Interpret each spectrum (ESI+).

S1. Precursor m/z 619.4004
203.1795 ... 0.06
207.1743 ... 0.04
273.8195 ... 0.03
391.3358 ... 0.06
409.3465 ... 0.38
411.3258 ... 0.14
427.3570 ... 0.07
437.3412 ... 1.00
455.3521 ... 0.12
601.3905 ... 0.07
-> Tentatively 3-O-cis-Coumaroylmaslinic acid, CC1(C)CCC2(C(=O)O)CCC3(C)C(=CCC4C5(C)CC(O)C(OC(=O)C=Cc6ccc(O)cc6)C(C)(C)C5CCC43C)C2C1 or a related isomer (C39H54O6, [M+H]+). It comes off at 26.5 min.
Assigned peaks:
203.1795 = C15H23+
207.1743 = C14H23O+
391.3358 = C29H43+
409.3465 = C29H45O+
411.3258 = C28H43O2+
427.3570 = C29H47O2+ (C10H8O4 lost)
437.3412 = C30H45O2+ (C9H10O4 lost)
455.3521 = C30H47O3+ (C9H8O3 lost)
601.3905 = C39H53O5+ (H2O lost)
Possible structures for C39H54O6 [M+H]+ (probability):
CC1CCC2(C(=O)O)CCC3(C)C(=CCC4C5(C)CC(O)C(OC(=O)C=Cc6ccc(O)cc6)C(C)(C)C5CCC43C)C2C1C, p=16%
3-O-cis-Coumaroylmaslinic acid, CC1(C)CCC2(C(=O)O)CCC3(C)C(=CCC4C5(C)CC(O)C(OC(=O)C=Cc6ccc(O)cc6)C(C)(C)C5CCC43C)C2C1, p=10%
coumaroylhederagenin, CC1(C)CCC2(C(=O)O)CCC3(C)C(=CCC4C5(C)CCC(O)C(C)(COC(=O)C=Cc6ccc(O)cc6)C5CCC43C)C2C1, p=5%
none of these, p=69%

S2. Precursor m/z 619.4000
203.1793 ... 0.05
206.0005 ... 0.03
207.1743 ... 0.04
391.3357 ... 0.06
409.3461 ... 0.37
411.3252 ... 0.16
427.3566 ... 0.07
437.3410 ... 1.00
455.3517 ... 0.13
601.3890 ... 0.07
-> Tentatively 3-O-cis-Coumaroylmaslinic acid, CC1(C)CCC2(C(=O)O)CCC3(C)C(=CCC4C5(C)CC(O)C(OC(=O)C=Cc6ccc(O)cc6)C(C)(C)C5CCC43C)C2C1 or a related isomer (C39H54O6, [M+H]+). Likely class: Prenol lipids. It comes off at 26.6 min.
Assigned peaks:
203.1793 = C15H23+
207.1743 = C14H23O+
391.3357 = C29H43+
409.3461 = C29H45O+
411.3252 = C28H43O2+
427.3566 = C29H47O2+ (C10H8O4 lost)
437.3410 = C30H45O2+ (C9H10O4 lost)
455.3517 = C30H47O3+ (C9H8O3 lost)
601.3890 = C39H53O5+ (H2O lost)
Possible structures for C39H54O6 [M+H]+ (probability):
CC1CCC2(C(=O)O)CCC3(C)C(=CCC4C5(C)CC(O)C(OC(=O)C=Cc6ccc(O)cc6)C(C)(C)C5CCC43C)C2C1C, p=16%
3-O-cis-Coumaroylmaslinic acid, CC1(C)CCC2(C(=O)O)CCC3(C)C(=CCC4C5(C)CC(O)C(OC(=O)C=Cc6ccc(O)cc6)C(C)(C)C5CCC43C)C2C1, p=10%
coumaroylhederagenin, CC1(C)CCC2(C(=O)O)CCC3(C)C(=CCC4C5(C)CCC(O)C(C)(COC(=O)C=Cc6ccc(O)cc6)C5CCC43C)C2C1, p=5%
none of these, p=69%

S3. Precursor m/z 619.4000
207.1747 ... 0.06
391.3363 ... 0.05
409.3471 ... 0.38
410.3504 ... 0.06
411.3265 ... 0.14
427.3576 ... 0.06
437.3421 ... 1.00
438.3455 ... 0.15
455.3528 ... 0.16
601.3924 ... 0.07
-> Tentatively 3-O-cis-Coumaroylmaslinic acid, CC1(C)CCC2(C(=O)O)CCC3(C)C(=CCC4C5(C)CC(O)C(OC(=O)C=Cc6ccc(O)cc6)C(C)(C)C5CCC43C)C2C1 or a related isomer (C39H54O6, [M+H]+). Likely class: Prenol lipids. It comes off at 26.7 min.
Assigned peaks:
207.1747 = C14H23O+
391.3363 = C29H43+
409.3471 = C29H45O+
411.3265 = C28H43O2+
427.3576 = C29H47O2+ (C10H8O4 lost)
437.3421 = C30H45O2+ (C9H10O4 lost)
455.3528 = C30H47O3+ (C9H8O3 lost)
Possible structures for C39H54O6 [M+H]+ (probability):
CC1CCC2(C(=O)O)CCC3(C)C(=CCC4C5(C)CC(O)C(OC(=O)C=Cc6ccc(O)cc6)C(C)(C)C5CCC43C)C2C1C, p=16%
3-O-cis-Coumaroylmaslinic acid, CC1(C)CCC2(C(=O)O)CCC3(C)C(=CCC4C5(C)CC(O)C(OC(=O)C=Cc6ccc(O)cc6)C(C)(C)C5CCC43C)C2C1, p=10%
coumaroylhederagenin, CC1(C)CCC2(C(=O)O)CCC3(C)C(=CCC4C5(C)CCC(O)C(C)(COC(=O)C=Cc6ccc(O)cc6)C5CCC43C)C2C1, p=5%
none of these, p=69%

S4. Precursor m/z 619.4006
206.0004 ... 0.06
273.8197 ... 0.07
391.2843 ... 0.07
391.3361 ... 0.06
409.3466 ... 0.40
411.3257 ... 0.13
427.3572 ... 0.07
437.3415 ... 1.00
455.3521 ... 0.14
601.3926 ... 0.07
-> Tentatively 3-O-cis-Coumaroylmaslinic acid, CC1(C)CCC2(C(=O)O)CCC3(C)C(=CCC4C5(C)CC(O)C(OC(=O)C=Cc6ccc(O)cc6)C(C)(C)C5CCC43C)C2C1 or a related isomer (C39H54O6, [M+H]+). Likely class: Prenol lipids. It comes off at 26.7 min.
Assigned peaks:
391.2843 = C24H39O4+
391.3361 = C29H43+
409.3466 = C29H45O+
411.3257 = C28H43O2+
427.3572 = C29H47O2+ (C10H8O4 lost)
437.3415 = C30H45O2+ (C9H10O4 lost)
455.3521 = C30H47O3+ (C9H8O3 lost)
Possible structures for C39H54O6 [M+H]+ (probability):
CC1CCC2(C(=O)O)CCC3(C)C(=CCC4C5(C)CC(O)C(OC(=O)C=Cc6ccc(O)cc6)C(C)(C)C5CCC43C)C2C1C, p=16%
3-O-cis-Coumaroylmaslinic acid, CC1(C)CCC2(C(=O)O)CCC3(C)C(=CCC4C5(C)CC(O)C(OC(=O)C=Cc6ccc(O)cc6)C(C)(C)C5CCC43C)C2C1, p=10%
coumaroylhederagenin, CC1(C)CCC2(C(=O)O)CCC3(C)C(=CCC4C5(C)CCC(O)C(C)(COC(=O)C=Cc6ccc(O)cc6)C5CCC43C)C2C1, p=5%
none of these, p=69%

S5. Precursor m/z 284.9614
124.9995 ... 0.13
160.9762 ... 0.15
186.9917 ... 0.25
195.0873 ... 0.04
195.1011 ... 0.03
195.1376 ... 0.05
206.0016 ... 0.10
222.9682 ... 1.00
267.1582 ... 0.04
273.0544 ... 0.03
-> Tentatively Tris(2-chloroethyl) phosphate, O=P(OCCCl)(OCCCl)OCCCl or a related isomer (C6H12Cl3O4P, [M+H]+). It comes off at 26.9 min.
Possible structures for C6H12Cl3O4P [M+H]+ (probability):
Tris(2-chloroethyl) phosphate, O=P(OCCCl)(OCCCl)OCCCl, p=41%
none of these, p=59%

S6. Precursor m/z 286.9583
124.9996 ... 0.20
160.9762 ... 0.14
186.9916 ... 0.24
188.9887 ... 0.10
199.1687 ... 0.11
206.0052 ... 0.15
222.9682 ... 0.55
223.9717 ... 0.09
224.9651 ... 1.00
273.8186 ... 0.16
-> Tentative composition C6H13Cl3O4P+. What was isolated is the M+2 isotope of that ion. It comes off at 26.9 min.

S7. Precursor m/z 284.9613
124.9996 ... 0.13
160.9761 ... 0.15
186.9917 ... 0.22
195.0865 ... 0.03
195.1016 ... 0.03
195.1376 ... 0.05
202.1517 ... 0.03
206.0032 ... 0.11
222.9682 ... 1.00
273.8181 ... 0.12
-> Tentatively Tris(2-chloroethyl) phosphate, O=P(OCCCl)(OCCCl)OCCCl or a related isomer (C6H12Cl3O4P, [M+H]+). It comes off at 27.0 min.
Possible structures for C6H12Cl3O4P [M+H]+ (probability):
Tris(2-chloroethyl) phosphate, O=P(OCCCl)(OCCCl)OCCCl, p=41%
none of these, p=59%

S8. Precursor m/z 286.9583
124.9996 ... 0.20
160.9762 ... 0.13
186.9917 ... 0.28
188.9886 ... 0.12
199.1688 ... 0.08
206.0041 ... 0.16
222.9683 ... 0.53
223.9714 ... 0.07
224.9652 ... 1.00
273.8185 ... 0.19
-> Likely inorganic or metal-containing ion. It comes off at 27.1 min.

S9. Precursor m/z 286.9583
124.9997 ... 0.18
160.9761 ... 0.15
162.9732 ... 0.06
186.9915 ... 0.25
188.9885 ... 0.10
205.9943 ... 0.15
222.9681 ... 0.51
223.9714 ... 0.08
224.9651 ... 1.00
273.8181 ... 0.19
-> Likely inorganic or metal-containing ion. It comes off at 27.2 min.

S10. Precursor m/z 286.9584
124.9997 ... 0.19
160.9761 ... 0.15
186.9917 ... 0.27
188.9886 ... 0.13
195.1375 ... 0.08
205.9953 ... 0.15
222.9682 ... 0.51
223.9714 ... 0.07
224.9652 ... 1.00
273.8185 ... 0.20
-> Likely inorganic or metal-containing ion. It comes off at 27.3 min.

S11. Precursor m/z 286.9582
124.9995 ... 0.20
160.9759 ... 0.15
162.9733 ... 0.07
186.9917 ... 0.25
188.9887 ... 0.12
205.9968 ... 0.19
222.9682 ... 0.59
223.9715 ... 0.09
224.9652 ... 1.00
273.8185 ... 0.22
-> Likely inorganic or metal-containing ion. It comes off at 27.4 min.

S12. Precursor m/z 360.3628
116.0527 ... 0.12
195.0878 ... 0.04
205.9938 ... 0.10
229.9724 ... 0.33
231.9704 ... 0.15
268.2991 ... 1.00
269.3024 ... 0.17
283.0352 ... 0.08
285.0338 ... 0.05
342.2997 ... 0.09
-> Likely Cetalkonium, CCCCCCCCCCCCCCCC[N+](C)(C)Cc1ccccc1 or a close isomer (C25H46N, [M]+). Likely class: Benzene and substituted derivatives. It comes off at 27.5 min.
Assigned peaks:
268.2991 = C18H38N+ (C7H8 lost)
Possible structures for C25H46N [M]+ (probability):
Cetalkonium, CCCCCCCCCCCCCCCC[N+](C)(C)Cc1ccccc1, p=80%
none of these, p=20%

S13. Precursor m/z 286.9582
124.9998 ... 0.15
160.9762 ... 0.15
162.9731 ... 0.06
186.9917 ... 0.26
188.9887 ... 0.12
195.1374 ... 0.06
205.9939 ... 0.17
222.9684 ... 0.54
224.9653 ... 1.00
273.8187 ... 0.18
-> Likely inorganic or metal-containing ion. It comes off at 27.5 min.

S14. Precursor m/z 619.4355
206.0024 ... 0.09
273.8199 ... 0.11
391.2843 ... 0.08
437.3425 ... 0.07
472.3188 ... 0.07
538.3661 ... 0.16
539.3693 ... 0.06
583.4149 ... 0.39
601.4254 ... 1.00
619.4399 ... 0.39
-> Likely formula C40H58O5 ([M+H]+, ion C40H59O5+). It comes off at 27.8 min.
Assigned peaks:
391.2843 = C24H39O4+
437.3425 = C30H45O2+ (C10H14O3 lost)
538.3661 = C34H50O5+•
583.4149 = C40H55O3+ (2 H2O lost)
601.4254 = C40H57O4+ (H2O lost)
619.4399 = precursor

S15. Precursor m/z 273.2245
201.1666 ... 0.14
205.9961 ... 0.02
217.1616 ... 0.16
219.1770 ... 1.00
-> Neutral losses: C4H8 to 217.1616. Ranked ion formulas (unconfirmed): C16H33OS+ (score 0.09, explains 39%). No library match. It comes off at 27.8 min.

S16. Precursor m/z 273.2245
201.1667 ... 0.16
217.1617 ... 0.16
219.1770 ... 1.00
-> Neutral losses: C4H8 to 217.1617. Ranked ion formulas (unconfirmed): C16H33OS+ (score 0.47, explains 90%). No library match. It comes off at 27.9 min.

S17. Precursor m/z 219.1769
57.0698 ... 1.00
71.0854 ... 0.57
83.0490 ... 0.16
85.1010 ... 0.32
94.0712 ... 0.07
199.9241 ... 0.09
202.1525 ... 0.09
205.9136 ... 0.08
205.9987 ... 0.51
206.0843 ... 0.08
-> By mass alone: 85.1010 C6H13+, 71.0854 C5H11+, 57.0698 C4H9+. No formula scored well. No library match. It comes off at 28.0 min.

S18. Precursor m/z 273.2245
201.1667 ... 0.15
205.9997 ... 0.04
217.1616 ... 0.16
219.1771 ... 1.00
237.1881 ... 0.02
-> Neutral losses: C4H8 to 217.1616. Ranked ion formulas (unconfirmed): C16H33OS+ (score 0.64, explains 66%). Top candidate: [M+H]+ of C16H32OS. Assuming C16H33OS+: fragment formulas: 219.1771 C12H27OS+, 217.1616 C12H25OS+, 201.1667 C12H25S+. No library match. It comes off at 28.2 min.

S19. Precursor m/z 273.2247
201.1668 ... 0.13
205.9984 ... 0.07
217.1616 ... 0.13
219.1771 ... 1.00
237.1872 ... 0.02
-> Neutral losses: C4H8 to 217.1616. Ranked ion formulas (unconfirmed): C16H33OS+ (score 0.53, explains 54%). Top candidate: [M+H]+ of C16H32OS. Assuming C16H33OS+: main product ions: 219.1771 C12H27OS+, 217.1616 C12H25OS+, 201.1668 C12H25S+. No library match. It comes off at 28.3 min.

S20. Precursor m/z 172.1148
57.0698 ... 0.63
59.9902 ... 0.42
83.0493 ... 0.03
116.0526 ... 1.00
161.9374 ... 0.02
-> Likely formula C9H17NS ([M+H]+, ion C9H18NS+). It comes off at 28.5 min.
Assigned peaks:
57.0698 = C4H9+ (C5H9NS lost)
59.9902 = CH2NS+ (C8H16 lost)
116.0526 = C5H10NS+ (C4H8 lost)
Possible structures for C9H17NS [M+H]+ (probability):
CC1=NC(CC(C)C)SC1C, p=13%
none of these, p=87%

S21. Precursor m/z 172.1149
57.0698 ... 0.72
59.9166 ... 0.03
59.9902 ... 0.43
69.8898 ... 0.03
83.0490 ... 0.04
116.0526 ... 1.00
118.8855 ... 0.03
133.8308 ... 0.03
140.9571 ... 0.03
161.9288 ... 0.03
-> Likely formula C9H17NS ([M+H]+, ion C9H18NS+). It comes off at 28.6 min.
Assigned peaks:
57.0698 = C4H9+ (C5H9NS lost)
59.9902 = CH2NS+ (C8H16 lost)
116.0526 = C5H10NS+ (C4H8 lost)
Possible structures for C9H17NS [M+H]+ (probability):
CC1=NC(CC(C)C)SC1C, p=13%
none of these, p=87%

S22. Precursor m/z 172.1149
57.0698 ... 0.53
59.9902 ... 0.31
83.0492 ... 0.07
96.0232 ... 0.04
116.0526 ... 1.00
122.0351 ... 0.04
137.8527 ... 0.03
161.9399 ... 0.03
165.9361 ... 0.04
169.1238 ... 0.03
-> Likely formula C9H17NS ([M+H]+, ion C9H18NS+). It comes off at 28.7 min.
Assigned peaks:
57.0698 = C4H9+ (C5H9NS lost)
59.9902 = CH2NS+ (C8H16 lost)
116.0526 = C5H10NS+ (C4H8 lost)
Possible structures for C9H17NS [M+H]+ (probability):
CC1=NC(CC(C)C)SC1C, p=13%
none of these, p=87%

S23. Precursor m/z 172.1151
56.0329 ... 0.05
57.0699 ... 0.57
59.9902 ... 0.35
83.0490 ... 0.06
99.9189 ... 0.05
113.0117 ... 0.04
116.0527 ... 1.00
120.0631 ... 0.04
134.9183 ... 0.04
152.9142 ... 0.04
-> Neutral losses: C4H8 to 116.0527. By mass alone: 57.0699 C4H9+. Ranked ion formulas (unconfirmed): C9H18NS+ (score 0.21, explains 41%). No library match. It comes off at 28.8 min.

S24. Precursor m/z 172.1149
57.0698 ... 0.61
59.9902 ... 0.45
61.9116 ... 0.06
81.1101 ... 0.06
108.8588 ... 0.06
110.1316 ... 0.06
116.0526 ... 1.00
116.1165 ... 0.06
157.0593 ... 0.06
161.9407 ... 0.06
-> Likely formula C9H17NS ([M+H]+, ion C9H18NS+). It comes off at 28.9 min.
Assigned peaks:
57.0698 = C4H9+ (C5H9NS lost)
59.9902 = CH2NS+ (C8H16 lost)
116.0526 = C5H10NS+ (C4H8 lost)
Possible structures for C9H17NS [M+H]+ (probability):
CC1=NC(CC(C)C)SC1C, p=13%
none of these, p=87%

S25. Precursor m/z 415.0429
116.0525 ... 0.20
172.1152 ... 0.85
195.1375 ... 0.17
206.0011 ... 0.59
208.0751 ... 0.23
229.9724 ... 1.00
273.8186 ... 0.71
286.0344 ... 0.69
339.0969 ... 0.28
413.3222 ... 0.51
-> No formula scored well. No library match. It comes off at 29.8 min.

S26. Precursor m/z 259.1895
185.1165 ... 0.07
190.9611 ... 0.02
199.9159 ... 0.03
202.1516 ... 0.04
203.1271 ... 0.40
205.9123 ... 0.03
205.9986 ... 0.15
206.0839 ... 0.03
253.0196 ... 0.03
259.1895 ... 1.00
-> Likely formula C14H26O4 ([M+H]+, ion C14H27O4+). A better scan would help confirm this. It comes off at 30.2 min.
Assigned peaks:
185.1165 = C10H17O3+ (C4H10O lost)
203.1271 = C10H19O4+ (C4H8 lost)
259.1895 = precursor
Possible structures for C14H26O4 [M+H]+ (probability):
dibutyladipate, CCCCOC(=O)CCCCC(=O)OCCCC, p=7%
Diisobutyl adipate, CC(C)COC(=O)CCCCC(=O)OCC(C)C, p=3%
10-butoxy-10-oxodecanoic acid, CCCCOC(=O)CCCCCCCCC(=O)O (in silico), p=3%
none of these, p=87%

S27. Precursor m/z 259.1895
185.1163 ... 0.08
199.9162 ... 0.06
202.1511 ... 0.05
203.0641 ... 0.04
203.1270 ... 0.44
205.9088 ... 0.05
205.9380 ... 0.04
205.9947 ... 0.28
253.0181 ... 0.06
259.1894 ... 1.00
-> Likely formula C14H26O4 ([M+H]+, ion C14H27O4+). A better scan would help confirm this. It comes off at 30.3 min.
Assigned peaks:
185.1163 = C10H17O3+ (C4H10O lost)
203.1270 = C10H19O4+ (C4H8 lost)
259.1894 = precursor
Possible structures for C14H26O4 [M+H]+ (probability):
dibutyladipate, CCCCOC(=O)CCCCC(=O)OCCCC, p=7%
Diisobutyl adipate, CC(C)COC(=O)CCCCC(=O)OCC(C)C, p=3%
10-butoxy-10-oxodecanoic acid, CCCCOC(=O)CCCCCCCCC(=O)O (in silico), p=3%
none of these, p=87%

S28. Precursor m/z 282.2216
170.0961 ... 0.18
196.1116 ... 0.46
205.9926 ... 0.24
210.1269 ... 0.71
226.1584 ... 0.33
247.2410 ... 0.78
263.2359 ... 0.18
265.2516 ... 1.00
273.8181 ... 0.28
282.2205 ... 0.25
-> Likely formula C20H27N ([M+H]+, ion C20H28N+). Some main peaks are unassigned, so the spectrum may be mixed. It comes off at 30.6 min.

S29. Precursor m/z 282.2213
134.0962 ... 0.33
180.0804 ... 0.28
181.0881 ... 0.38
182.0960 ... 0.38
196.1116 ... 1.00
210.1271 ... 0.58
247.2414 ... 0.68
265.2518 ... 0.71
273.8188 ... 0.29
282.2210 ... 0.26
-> Likely formula C20H27N ([M+H]+, ion C20H28N+). It comes off at 30.7 min.

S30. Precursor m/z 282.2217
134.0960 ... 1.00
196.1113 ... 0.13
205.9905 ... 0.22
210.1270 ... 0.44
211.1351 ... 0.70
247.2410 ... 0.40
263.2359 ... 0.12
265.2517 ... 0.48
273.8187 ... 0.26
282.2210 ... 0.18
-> Likely formula C20H27N ([M+H]+, ion C20H28N+). A better scan would help confirm this. It comes off at 31.1 min.
Assigned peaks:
134.0960 = C9H12N+ (C11H16 lost)
196.1113 = C14H14N+ (C6H14 lost)
210.1270 = C15H16N+ (C5H12 lost)
211.1351 = C15H17N+•
282.2210 = precursor

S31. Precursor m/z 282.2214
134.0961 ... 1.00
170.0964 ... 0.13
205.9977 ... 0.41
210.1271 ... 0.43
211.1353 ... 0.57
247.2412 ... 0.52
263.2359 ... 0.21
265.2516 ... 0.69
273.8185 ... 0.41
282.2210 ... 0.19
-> Composition C20H28N+; not identified further. A better scan would help confirm this. Some main peaks are unassigned, so the spectrum may be mixed. It comes off at 31.2 min.

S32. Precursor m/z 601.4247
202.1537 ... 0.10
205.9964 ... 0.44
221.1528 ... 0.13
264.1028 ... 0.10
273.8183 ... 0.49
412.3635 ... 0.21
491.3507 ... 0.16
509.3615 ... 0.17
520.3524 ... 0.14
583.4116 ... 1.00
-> Tentative composition C40H57O4+. It comes off at 31.4 min.

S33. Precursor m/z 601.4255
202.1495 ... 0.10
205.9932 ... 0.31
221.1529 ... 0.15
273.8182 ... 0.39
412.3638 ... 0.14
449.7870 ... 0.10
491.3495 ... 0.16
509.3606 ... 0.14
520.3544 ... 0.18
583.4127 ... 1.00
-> Tentative composition C40H57O4+. It comes off at 31.7 min.

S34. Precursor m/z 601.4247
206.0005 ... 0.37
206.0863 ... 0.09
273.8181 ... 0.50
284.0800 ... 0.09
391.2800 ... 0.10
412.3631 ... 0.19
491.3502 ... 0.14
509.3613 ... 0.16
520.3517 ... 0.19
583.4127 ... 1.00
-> Tentative composition C40H57O4+. It comes off at 31.8 min.

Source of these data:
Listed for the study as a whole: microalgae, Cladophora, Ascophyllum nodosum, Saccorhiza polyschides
MS platform: LTQ Orbitrap
Material: microalgal culture extract
Strain: CCAP 849-1
Extract: ethyl acetate
Project: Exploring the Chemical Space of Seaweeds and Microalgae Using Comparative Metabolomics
